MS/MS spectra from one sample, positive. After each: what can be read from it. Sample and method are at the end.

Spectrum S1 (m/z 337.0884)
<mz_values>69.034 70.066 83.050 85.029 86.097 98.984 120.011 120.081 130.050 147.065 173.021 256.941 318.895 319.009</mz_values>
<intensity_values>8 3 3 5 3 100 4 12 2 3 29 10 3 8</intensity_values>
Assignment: Fragments with one fitting formula: 120.081 C8H10N+, 69.034 C4H5O+. Formula: undetermined. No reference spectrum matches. Eluted at 130 s.

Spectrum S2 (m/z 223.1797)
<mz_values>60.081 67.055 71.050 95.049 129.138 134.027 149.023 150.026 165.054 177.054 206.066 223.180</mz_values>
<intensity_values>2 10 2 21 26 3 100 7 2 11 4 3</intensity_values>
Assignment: The ion is C13H23N2O+. This scan alone may not settle the call. Some main peaks are unassigned, so the spectrum may be mixed. Eluted at 131 s.

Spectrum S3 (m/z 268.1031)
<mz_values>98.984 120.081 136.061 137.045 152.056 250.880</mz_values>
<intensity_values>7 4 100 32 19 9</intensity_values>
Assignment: [M+H]+ of C10H13N5O4, probably Adenosine, Nc1ncnc2c1ncn2C1OC(CO)C(O)C1O. Likely class: Purine nucleosides. Eluted at 131 s.
Peak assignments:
  136.061 C5H6N5+ protonated adenine
  137.045 C5H5N4O+
  152.056 C5H6N5O+
Possible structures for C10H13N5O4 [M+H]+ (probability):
  Adenosine, Nc1ncnc2c1ncn2C1OC(CO)C(O)C1O (0.89)
  something else (0.11)

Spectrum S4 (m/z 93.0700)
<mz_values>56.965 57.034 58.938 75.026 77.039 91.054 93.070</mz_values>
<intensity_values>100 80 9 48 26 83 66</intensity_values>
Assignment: The ion is C7H9+. This scan alone may not settle the call. Some main peaks are unassigned, so the spectrum may be mixed. Eluted at 131 s.

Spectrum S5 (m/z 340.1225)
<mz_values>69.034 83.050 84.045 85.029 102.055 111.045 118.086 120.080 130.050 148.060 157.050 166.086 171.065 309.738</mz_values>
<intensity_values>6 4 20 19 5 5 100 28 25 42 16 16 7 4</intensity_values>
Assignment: Tentative composition C12H22NO10+. Eluted at 132 s.
Peak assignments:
  69.034 C4H5O+
  83.050 C5H7O+
  84.045 C4H6NO+
  85.029 C4H5O2+
  102.055 C4H8NO2+
  111.045 C6H7O2+
  118.086 C5H12NO2+
  120.080 C8H10N+
  130.050 C5H8NO3+
  148.060 C5H10NO4+
  157.050 C7H9O4+
  166.086 C9H12NO2+
  171.065 C8H11O4+

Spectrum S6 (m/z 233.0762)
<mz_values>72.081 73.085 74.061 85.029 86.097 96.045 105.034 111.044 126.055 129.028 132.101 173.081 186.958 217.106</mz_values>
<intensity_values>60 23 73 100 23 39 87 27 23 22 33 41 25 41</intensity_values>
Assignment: Tentative formulas, best first: C8H13N2O6+, score 0.66. Top candidate: [M+H]+ of C8H12N2O6. Under C8H13N2O6+: fragment formulas: 126.055 C6H8NO2+, 111.044 C6H7O2+, 105.034 C7H5O+, 96.045 C5H6NO+, 86.097 C5H12N+, 85.029 C4H5O2+, 74.061 C3H8NO+, 72.081 C4H10N+. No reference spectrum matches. Eluted at 132 s.

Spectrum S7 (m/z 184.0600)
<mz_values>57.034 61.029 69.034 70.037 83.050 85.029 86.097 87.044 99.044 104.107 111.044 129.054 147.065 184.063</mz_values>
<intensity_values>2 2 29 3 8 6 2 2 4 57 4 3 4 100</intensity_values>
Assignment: Fragments with one fitting formula: 129.054 C6H9O3+, 111.044 C6H7O2+, 99.044 C5H7O2+, 85.029 C4H5O2+, 83.050 C5H7O+, 69.034 C4H5O+. Formula: undetermined. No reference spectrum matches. Eluted at 133 s.

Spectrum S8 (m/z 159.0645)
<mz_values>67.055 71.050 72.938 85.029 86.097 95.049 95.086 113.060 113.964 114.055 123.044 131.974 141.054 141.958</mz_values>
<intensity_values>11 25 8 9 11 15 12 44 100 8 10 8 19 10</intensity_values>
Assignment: Precursor loses H2O to 141.054, 2 H2O to 123.044, CH2O2 to 113.060, CH2O2 + H2O to 95.049. Fragments with one fitting formula: 114.055 C5H8NO2+, 113.060 C6H9O2+, 95.049 C6H7O+, 85.029 C4H5O2+, 71.050 C4H7O+, 67.055 C5H7+. Formula: undetermined. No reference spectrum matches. Eluted at 133 s.

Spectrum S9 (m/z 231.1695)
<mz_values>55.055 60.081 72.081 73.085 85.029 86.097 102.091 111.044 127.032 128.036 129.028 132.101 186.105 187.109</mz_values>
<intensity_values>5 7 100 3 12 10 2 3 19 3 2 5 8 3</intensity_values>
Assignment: Likely formula C11H22N2O3 ([M+H]+, ion C11H23N2O3+). Likely class: Carboxylic acids and derivatives. Eluted at 135 s.
Peak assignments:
  55.055 C4H7+
  60.081 C3H10N+
  72.081 C4H10N+
  85.029 C4H5O2+
  86.097 C5H12N+
  132.101 C6H14NO2+
Possible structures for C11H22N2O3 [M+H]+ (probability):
  Valylleucine, CC(C)CC(NC(=O)C(N)C(C)C)C(=O)O (0.07)
  ValylIsoleucine, CCC(C)C(NC(=O)C(N)C(C)C)C(=O)O (0.07)
  something else (0.86)

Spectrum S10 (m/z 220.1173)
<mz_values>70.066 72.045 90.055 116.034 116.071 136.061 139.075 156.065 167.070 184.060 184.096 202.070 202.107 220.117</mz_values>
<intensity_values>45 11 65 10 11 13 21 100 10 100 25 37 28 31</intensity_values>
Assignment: [M+H]+ of C9H17NO5; a weak lead is pantothenic acid, CC(C)(CO)C(O)C(=O)NCCC(=O)O or something close to it. Eluted at 135 s.
Peak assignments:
  70.066 C4H8N+
  72.045 C3H6NO+
  90.055 C3H8NO2+
  116.034 C4H6NO3+
  116.071 C5H10NO2+
  139.075 C8H11O2+
  156.065 C7H10NO3+
  167.070 C9H11O3+
  184.096 C9H14NO3+
  202.107 C9H16NO4+
  220.117 C9H18NO5+ precursor
Possible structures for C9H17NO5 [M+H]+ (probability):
  pantothenic acid, CC(C)(CO)C(O)C(=O)NCCC(=O)O (0.26)
  something else (0.74)

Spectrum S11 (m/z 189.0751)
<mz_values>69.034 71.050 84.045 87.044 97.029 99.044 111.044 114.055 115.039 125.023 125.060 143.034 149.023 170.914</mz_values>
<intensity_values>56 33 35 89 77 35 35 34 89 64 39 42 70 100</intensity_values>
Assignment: Precursor loses C2H6O to 143.034, CH2O2 + H2O to 125.060. Fragments with one fitting formula: 125.060 C7H9O2+, 115.039 C5H7O3+, 114.055 C5H8NO2+, 111.044 C6H7O2+, 99.044 C5H7O2+, 97.029 C5H5O2+, 87.044 C4H7O2+, 84.045 C4H6NO+, 71.050 C4H7O+, 69.034 C4H5O+. Formula: undetermined. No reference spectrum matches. Eluted at 135 s.

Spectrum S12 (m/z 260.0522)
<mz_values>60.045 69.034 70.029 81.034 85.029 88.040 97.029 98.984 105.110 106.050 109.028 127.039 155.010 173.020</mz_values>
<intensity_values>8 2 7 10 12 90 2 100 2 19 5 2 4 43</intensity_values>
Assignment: [M+H]+ of C6H14NO8P, probably glycero-3-phosphoserine, NC(COP(=O)(O)OCC(O)CO)C(=O)O. Likely class: Glycerophospholipids. Eluted at 137 s.
Peak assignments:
  60.045 C2H6NO+
  70.029 C3H4NO+
  81.034 C5H5O+
  85.029 C4H5O2+
  88.040 C3H6NO2+
  98.984 H4O4P+
  106.050 C3H8NO3+
  109.028 C6H5O2+
  173.020 C3H10O6P+
Possible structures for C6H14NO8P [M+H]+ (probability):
  glycero-3-phosphoserine, NC(COP(=O)(O)OCC(O)CO)C(=O)O (0.74)
  NC(COP(=O)(O)OC(CO)CO)C(=O)O (0.05)
  something else (0.21)

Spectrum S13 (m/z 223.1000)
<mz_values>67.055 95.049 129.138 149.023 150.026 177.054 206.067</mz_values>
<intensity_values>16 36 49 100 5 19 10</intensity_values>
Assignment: Fragments with one fitting formula: 67.055 C5H7+. Formula: undetermined. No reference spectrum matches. Eluted at 137 s.

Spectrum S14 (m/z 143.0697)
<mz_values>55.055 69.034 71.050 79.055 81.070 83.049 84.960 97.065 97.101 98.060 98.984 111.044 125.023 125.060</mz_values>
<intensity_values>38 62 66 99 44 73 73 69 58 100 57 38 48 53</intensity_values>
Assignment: Likely formula C7H10O3 ([M+H]+, ion C7H11O3+). Eluted at 137 s.
Peak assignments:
  55.055 C4H7+
  69.034 C4H5O+
  71.050 C4H7O+
  79.055 C6H7+
  81.070 C6H9+
  83.049 C5H7O+
  97.065 C6H9O+
  111.044 C6H7O2+
  125.060 C7H9O2+

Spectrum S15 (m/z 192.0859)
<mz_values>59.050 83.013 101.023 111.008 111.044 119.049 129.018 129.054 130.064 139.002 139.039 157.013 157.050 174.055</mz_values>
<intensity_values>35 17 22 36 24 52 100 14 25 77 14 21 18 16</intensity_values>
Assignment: Likely formula C7H10O5 ([M+NH4]+, ion C7H14NO5+). Eluted at 137 s.
Peak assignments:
  59.050 C3H7O+
  83.013 C4H3O2+
  101.023 C4H5O3+
  111.008 C5H3O3+
  111.044 C6H7O2+
  129.018 C5H5O4+
  129.054 C6H9O3+
  139.039 C7H7O3+
  157.050 C7H9O4+

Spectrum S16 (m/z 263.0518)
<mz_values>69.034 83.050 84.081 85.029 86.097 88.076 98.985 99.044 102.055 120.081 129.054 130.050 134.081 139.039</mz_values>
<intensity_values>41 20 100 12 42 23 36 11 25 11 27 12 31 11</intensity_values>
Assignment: Fragments with one fitting formula: 139.039 C7H7O3+, 130.050 C5H8NO3+, 129.054 C6H9O3+, 102.055 C4H8NO2+, 99.044 C5H7O2+, 85.029 C4H5O2+, 83.050 C5H7O+, 69.034 C4H5O+. Tentative formulas, best first: C9H15N2O3S2+, score 0.08. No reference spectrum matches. Eluted at 137 s.

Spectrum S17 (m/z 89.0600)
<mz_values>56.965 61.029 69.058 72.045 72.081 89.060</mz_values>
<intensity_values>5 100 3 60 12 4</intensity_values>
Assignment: Precursor loses C2H4 to 61.029. Fragments with one fitting formula: 61.029 C2H5O2+. Formula: undetermined. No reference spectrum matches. Eluted at 138 s.

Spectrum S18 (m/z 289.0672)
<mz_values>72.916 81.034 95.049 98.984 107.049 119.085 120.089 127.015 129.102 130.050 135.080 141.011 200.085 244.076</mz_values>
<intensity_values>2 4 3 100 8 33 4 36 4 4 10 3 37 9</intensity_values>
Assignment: Likely formula C8H17O9P ([M+H]+, ion C8H18O9P+). Eluted at 138 s.
Peak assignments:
  98.984 H4O4P+
  107.049 C7H7O+
  127.015 C2H8O4P+
Possible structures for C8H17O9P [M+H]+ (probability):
  ethyl (2,3,4,5,6-pentahydroxycyclohexyl) hydrogen phosphate, CCOP(=O)(O)OC1C(O)C(O)C(O)C(O)C1O (0.46)
  something else (0.54)

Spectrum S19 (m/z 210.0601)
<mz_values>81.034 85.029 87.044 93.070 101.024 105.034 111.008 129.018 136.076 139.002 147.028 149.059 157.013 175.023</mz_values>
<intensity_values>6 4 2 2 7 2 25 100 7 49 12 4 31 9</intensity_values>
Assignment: [M+NH4]+ of C6H8O7, probably Citric acid, O=C(O)CC(O)(CC(=O)O)C(=O)O. Likely class: Carboxylic acids and derivatives. Eluted at 139 s.
Peak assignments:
  81.034 C5H5O+
  85.029 C4H5O2+
  101.024 C4H5O3+
  111.008 C5H3O3+
  129.018 C5H5O4+
  147.028 C5H7O5+
  157.013 C6H5O5+
  175.023 C6H7O6+
Possible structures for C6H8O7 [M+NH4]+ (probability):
  Citric acid, O=C(O)CC(O)(CC(=O)O)C(=O)O (0.82)
  something else (0.18)

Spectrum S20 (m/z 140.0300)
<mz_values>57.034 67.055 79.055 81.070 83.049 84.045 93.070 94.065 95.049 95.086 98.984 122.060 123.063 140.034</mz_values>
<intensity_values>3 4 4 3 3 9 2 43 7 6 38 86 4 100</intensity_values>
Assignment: Fragments with one fitting formula: 95.049 C6H7O+, 79.055 C6H7+. Formula: undetermined. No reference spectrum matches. Eluted at 139 s.

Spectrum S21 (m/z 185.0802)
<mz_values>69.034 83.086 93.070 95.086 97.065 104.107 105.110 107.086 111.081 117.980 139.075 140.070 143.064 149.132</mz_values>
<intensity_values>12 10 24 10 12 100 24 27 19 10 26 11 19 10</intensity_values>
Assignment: Likely formula C9H12O4 ([M+H]+, ion C9H13O4+). Eluted at 139 s.

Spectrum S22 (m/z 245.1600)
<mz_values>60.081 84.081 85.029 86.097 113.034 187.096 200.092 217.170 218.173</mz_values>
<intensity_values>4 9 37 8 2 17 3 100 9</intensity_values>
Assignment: Fragments with one fitting formula: 86.097 C5H12N+, 84.081 C5H10N+. Formula: undetermined. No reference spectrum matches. Eluted at 140 s.

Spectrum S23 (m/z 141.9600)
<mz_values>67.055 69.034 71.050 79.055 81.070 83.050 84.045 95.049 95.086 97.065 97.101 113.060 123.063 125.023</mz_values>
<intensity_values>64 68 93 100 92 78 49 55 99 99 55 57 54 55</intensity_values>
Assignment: Formula: undetermined. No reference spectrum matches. Eluted at 140 s.

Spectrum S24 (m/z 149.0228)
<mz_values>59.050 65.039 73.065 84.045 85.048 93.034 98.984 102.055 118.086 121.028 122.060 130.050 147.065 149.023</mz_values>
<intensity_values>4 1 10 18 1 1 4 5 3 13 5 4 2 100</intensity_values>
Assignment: Tentative composition C8H5O3+. Eluted at 141 s.

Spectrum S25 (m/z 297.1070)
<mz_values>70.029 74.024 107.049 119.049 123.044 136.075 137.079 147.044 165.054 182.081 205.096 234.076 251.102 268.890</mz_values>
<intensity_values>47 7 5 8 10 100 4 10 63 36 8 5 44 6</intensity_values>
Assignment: Tentatively NC(CC(=O)NC(Cc1ccc(O)cc1)C(=O)O)C(=O)O (C13H16N2O6, [M+H]+). Eluted at 141 s.
Peak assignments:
  70.029 C3H4NO+
  74.024 C2H4NO2+
  107.049 C7H7O+
  119.049 C8H7O+
  123.044 C7H7O2+
  136.075 C8H10NO+
  147.044 C9H7O2+
  165.054 C9H9O3+
  182.081 C9H12NO3+
  205.096 C11H13N2O2+
  234.076 C12H12NO4+
  251.102 C12H15N2O4+
Possible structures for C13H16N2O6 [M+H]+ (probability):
  NC(CC(=O)NC(Cc1ccc(O)cc1)C(=O)O)C(=O)O (0.62)
  Aspartyltyrosine, NC(CC(=O)O)C(=O)NC(Cc1ccc(O)cc1)C(=O)O (0.09)
  something else (0.29)

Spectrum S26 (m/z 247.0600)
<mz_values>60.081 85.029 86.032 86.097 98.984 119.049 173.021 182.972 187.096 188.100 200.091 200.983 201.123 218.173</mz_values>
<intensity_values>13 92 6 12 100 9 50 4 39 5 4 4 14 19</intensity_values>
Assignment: Fragments with one fitting formula: 86.097 C5H12N+, 85.029 C4H5O2+, 60.081 C3H10N+. Formula: undetermined. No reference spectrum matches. Eluted at 142 s.

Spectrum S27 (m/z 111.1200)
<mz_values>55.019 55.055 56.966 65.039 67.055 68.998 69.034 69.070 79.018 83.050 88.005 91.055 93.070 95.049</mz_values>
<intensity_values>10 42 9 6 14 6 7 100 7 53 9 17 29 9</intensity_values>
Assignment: Formula: undetermined. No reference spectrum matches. Eluted at 142 s.

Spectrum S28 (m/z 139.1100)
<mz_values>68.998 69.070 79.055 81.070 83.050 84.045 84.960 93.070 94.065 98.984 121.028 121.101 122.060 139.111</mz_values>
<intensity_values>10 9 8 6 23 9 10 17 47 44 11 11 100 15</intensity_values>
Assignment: Tentative composition C9H15O+. Some main peaks are unassigned, so the spectrum may be mixed. Eluted at 142 s.

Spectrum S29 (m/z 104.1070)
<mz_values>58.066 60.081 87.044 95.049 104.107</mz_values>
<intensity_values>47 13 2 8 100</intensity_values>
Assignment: [M]+ of C5H14NO; a weak lead is Choline, C[N+](C)(C)CCO or something close to it. Likely class: Organonitrogen compounds. Eluted at 143 s.
Peak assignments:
  58.066 C3H8N+
  60.081 C3H10N+
  104.107 C5H14NO+ precursor
Possible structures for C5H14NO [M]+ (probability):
  Choline, C[N+](C)(C)CCO (0.46)
  something else (0.54)

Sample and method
The study covers: Bacteria, Fungi
Mass spectrometer: Q Exactive Plus
Study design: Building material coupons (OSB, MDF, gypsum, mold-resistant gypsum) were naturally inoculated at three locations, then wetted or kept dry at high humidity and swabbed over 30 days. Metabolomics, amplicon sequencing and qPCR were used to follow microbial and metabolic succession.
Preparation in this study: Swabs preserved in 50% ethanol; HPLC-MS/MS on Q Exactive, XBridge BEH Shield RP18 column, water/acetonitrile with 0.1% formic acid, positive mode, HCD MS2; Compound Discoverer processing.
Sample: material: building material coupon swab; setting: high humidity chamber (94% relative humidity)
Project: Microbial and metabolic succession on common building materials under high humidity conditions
Tags: metabolomics, built environment
